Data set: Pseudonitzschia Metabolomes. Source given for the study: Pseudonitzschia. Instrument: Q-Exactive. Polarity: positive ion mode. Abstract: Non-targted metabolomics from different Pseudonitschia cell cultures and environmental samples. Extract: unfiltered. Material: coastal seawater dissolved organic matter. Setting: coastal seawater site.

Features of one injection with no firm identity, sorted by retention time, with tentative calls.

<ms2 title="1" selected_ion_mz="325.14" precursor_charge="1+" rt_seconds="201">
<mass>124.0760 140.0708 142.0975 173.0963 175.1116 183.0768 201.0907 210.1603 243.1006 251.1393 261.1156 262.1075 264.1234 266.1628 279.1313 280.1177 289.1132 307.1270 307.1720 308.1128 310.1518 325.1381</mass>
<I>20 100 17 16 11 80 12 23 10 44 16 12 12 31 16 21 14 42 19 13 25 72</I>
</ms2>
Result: Fragments with one fitting formula: 142.0975 C6H12N3O+, 140.0708 C7H10NO2+, 124.0760 C7H10NO+.

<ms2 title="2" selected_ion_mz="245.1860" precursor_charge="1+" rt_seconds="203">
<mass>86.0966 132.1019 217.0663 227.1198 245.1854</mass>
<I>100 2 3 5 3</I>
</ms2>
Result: Fragments with one fitting formula: 86.0966 C5H12N+.

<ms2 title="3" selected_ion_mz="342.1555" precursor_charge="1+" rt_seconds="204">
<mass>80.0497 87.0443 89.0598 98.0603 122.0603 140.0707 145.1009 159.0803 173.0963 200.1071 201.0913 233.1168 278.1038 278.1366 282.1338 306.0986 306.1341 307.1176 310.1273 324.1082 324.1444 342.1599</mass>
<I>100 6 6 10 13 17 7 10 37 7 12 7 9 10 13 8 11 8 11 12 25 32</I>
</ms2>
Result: Fragments with one fitting formula: 145.1009 C11H13+, 140.0707 C7H10NO2+, 122.0603 C7H8NO+, 98.0603 C5H8NO+, 89.0598 C4H9O2+, 87.0443 C4H7O2+, 80.0497 C5H6N+.
